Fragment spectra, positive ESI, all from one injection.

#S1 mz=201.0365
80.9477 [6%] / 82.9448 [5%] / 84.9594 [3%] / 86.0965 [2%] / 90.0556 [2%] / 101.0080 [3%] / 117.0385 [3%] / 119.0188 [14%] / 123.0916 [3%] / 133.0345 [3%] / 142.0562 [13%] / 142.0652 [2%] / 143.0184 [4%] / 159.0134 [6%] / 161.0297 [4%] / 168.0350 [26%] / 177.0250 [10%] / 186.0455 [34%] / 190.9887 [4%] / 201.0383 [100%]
Not annotated. Retention 0.4 min.

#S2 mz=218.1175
60.0811 [12%] (C3H10N+) / 85.0284 [100%] (C4H5O2+) / 159.0650 [15%] / 218.1173 [8%] (precursor)
Ion C13H16NO2+, likely [M+H]+ of C13H15NO2; structure open. Retention 0.5 min.

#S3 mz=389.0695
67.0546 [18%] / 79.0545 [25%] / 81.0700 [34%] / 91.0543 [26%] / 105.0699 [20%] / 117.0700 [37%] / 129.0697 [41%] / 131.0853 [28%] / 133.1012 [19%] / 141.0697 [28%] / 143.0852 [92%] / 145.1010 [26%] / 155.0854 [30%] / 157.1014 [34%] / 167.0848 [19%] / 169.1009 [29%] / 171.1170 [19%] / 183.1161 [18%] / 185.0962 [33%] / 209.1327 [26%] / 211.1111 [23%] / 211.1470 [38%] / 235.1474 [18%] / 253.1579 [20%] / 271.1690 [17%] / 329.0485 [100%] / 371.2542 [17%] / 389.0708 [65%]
Mass differences fit C2H4O2 to 329.0485. Formula candidates: C19H19O5P2+ (91% of fragment height); C19H17O7S+ (91% of fragment height). Under C19H19O5P2+: main product ions: 329.0485 C17H15O3P2+, 235.1474 C18H19+, 211.1470 C16H19+, 211.1111 C15H15O+, 209.1327 C16H17+, 185.0962 C13H13O+, 183.1161 C14H15+, 171.1170 C13H15+, 169.1009 C13H13+, 167.0848 C13H11+, 157.1014 C12H13+, 155.0854 C12H11+, 145.1010 C11H13+, 143.0852 C11H11+, 141.0697 C11H9+, 133.1012 C10H13+, 131.0853 C10H11+, 129.0697 C10H9+, 117.0700 C9H9+, 105.0699 C8H9+, 91.0543 C7H7+, 81.0700 C6H9+, 79.0545 C6H7+, 67.0546 C5H7+. Retention 6.0 min.

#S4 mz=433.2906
80.9479 [27%] / 88.0770 [5%] / 124.8972 [25%] / 251.1614 [27%] (C13H24NaO3+) / 347.2186 [81%] (C19H32NaO4+ loss of C5H10O) / 415.2816 [100%] (C24H40NaO4+ loss of H2O) / 433.2914 [17%] (precursor)
Ion C24H42NaO5+, likely [M+Na]+ of C24H42O5; structure open. Retention 7.2 min.

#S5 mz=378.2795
65.0879 [9%] / 81.0695 [10%] (C6H9+) / 90.8871 [10%] / 91.0541 [14%] (C7H7+) / 105.0698 [100%] (C8H9+) / 119.0858 [11%] (C9H11+) / 122.0969 [54%] (C8H12N+) / 131.0851 [11%] (C10H11+) / 145.1010 [20%] (C11H13+) / 179.1421 [12%] (C12H19O+) / 181.9778 [10%] / 215.1800 [26%] (C16H23+) / 231.1911 [12%] / 258.1164 [11%] / 378.2804 [37%] (precursor)
Tentative composition C26H36NO+. A better scan would help confirm this. Retention 7.7 min.
Possible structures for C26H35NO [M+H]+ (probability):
0.09 CC1C=C(c2ccccc2)C2(C)CCC3C(CCC4N(C)C(=O)CCC34C)C12
0.07 CC1CC2N(C)C(=O)CCC2(C)C2CCC3(C)C(c4ccccc4)=CCC3C12
0.06 CN1C(=O)CCC2(C)C3CCC4(C)C(=Cc5ccccc5)CCC4C3CCC12
0.03 Cc1cc(C)cc(CN2CCCC3(CC(c4cc(C)cc(C)c4C)CO3)C2)c1
0.75 none of these

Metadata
Source given for the study: environmental samples
Instrument: Q Exactive
Preparation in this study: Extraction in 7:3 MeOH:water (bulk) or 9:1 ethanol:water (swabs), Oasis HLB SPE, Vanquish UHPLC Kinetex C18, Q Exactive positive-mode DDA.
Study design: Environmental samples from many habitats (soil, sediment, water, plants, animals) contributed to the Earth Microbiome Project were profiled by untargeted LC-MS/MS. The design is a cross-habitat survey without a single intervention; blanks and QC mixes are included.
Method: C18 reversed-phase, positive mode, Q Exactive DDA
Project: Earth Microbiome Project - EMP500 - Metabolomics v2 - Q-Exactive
